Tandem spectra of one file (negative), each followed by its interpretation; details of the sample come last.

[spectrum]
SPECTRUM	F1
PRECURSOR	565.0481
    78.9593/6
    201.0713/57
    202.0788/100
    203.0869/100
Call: Likely formula C15H24N2O17P2 ([M-H]-, ion C15H23N2O17P2-). Likely class: Pyrimidine nucleotides. The spectrum may be mixed. It comes off at 354 s. CE 50.
Peak formulas, by exact mass: m/z 78.9593 O3P-
Ranked candidates for C15H24N2O17P2 [M-H]-: Uridine diphosphate glucose, O=c1nc(O)ccn1C1OC(COP(=O)(O)OP(=O)(O)OC2OC(CO)C(O)C(O)C2O)C(O)C1O (0.30) | other (0.70)

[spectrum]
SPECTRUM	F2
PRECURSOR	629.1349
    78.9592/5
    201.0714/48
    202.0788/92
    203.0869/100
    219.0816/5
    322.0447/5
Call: Likely formula C20H31N4O17P ([M-H]-, ion C20H30N4O17P-). It comes off at 355 s. CE 40.
Peak formulas, by exact mass: m/z 78.9592 O3P- | m/z 322.0447 C9H13N3O8P-
Ranked candidates for C20H31N4O17P [M-H]-: CMP-N-glycoloyl-beta-neuraminic acid, Nc1ccn(C2OC(COP(=O)(O)OC3(C(=O)O)CC(O)C(NC(=O)CO)C(C(O)C(O)CO)O3)C(O)C2O)c(=O)n1 (0.39) | Nc1ccn(C2OC(COP(=O)(O)O)C(OC(=O)C3(O)CC(O)C(NC(=O)CO)C(C(O)C(O)CO)O3)C2O)c(=O)n1 (0.05) | Nc1ccn(C2OC(COP(=O)(O)OCC(O)C(O)C3OC(O)(C(=O)O)CC(O)C3NC(=O)CO)C(O)C2O)c(=O)n1 (0.04) | other (0.52)

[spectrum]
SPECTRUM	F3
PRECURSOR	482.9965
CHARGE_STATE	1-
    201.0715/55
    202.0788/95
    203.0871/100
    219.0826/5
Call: Candidate ion formulas, none certain: C18H12O14P- 0.78. Top candidate: [M-H]- of C18H13O14P. It comes off at 358 s. CE 40.

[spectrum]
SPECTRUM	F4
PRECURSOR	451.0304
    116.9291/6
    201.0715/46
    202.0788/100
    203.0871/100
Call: Candidate ion formulas, none certain: C14H17N2O11P2- 0.08. The spectrum may be mixed. It comes off at 360 s. CE 40.

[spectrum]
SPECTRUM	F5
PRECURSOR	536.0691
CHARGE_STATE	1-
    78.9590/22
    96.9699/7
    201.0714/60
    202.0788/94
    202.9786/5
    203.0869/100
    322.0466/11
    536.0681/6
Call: Candidate ion formulas, none certain: C14H24N3O15P2- 0.55. Top candidate: [M-H]- of C14H25N3O15P2. If C14H24N3O15P2-: peaks explained: 322.0466 C7H18NO9P2-, 96.9699 H2O4P-, 78.9590 O3P-. It comes off at 362 s. CE 40.

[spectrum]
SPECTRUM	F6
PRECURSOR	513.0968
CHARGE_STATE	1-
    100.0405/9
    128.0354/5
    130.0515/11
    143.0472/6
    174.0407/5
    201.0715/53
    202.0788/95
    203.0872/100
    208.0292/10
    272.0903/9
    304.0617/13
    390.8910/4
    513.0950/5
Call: Reads as copper adduct ion (CuC18H30N2O9S-). It comes off at 366 s. CE 40.

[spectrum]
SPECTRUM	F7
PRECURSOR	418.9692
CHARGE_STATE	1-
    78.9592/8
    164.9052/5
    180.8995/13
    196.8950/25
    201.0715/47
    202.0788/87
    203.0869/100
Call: Candidate ion formulas, none certain: C19H13BrClO4- 0.22. It comes off at 367 s. CE 40.

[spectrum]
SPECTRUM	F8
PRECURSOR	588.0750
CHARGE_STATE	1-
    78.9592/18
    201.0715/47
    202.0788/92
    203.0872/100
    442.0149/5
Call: Likely formula C16H25N5O15P2 ([M-H]-, ion C16H24N5O15P2-). Likely class: Purine nucleotides. It comes off at 368 s. CE 50.
Peak formulas, by exact mass: m/z 78.9592 O3P-
Ranked candidates for C16H25N5O15P2 [M-H]-: GDP-L-fucose, CC1OC(OP(=O)(O)OP(=O)(O)OCC2OC(n3cnc4c(=O)[nH]c(N)nc43)C(O)C2O)C(O)C(O)C1O (0.30) | other (0.70)

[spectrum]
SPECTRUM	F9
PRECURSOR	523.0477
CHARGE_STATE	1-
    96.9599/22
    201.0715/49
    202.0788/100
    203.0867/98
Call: Not annotated. It comes off at 369 s. CE 40.

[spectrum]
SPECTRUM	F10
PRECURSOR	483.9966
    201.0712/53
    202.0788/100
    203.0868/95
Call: Candidate ion formulas, none certain: C21H15BrN3O4S- 0.12. It comes off at 370 s. CE 40.

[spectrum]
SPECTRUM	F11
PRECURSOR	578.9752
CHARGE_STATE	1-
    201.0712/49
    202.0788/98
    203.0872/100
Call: Unassigned. It comes off at 371 s. CE 40.

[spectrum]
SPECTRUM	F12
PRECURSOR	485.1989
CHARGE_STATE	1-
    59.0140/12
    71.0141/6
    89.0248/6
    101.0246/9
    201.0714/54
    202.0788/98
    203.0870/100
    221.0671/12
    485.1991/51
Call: Small ions: 101.0246 C4H5O3-, 89.0248 C3H5O3-, 71.0141 C3H3O2-, 59.0140 C2H3O2-. It comes off at 373 s. CE 40.

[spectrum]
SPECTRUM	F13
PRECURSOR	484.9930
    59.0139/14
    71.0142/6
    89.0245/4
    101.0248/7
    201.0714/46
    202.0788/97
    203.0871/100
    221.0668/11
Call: Small ions: 101.0248 C4H5O3-, 71.0142 C3H3O2-, 59.0139 C2H3O2-. The spectrum may be mixed. It comes off at 373 s. CE 40.

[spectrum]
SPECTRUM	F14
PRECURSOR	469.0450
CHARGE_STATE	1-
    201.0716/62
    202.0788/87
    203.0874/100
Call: Reads as copper adduct ion (CuC13H26O12S-). It comes off at 374 s. CE 40.

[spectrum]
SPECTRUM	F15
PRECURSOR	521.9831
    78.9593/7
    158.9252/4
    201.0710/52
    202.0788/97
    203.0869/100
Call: Composition C10H15N5O14P3-; not identified further. The spectrum may be mixed. It comes off at 375 s. CE 40.

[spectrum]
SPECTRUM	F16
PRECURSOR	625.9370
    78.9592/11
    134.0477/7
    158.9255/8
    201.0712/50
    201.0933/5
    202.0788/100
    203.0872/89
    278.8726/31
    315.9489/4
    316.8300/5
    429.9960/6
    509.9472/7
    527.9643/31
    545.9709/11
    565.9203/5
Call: Neutral losses: HPO3 to 545.9709. Small ions: 134.0477 C5H4N5-. It comes off at 375 s. CE 40.

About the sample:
MS platform: Thermo Orbitrap Exploris 120
Run type: pooled QC
Sample metadata: chromatography: HILIC; Atlantis Premier BEH Z-HILIC Column (2.1 × 100 mm, 1.7 μm); material: Colon
Study: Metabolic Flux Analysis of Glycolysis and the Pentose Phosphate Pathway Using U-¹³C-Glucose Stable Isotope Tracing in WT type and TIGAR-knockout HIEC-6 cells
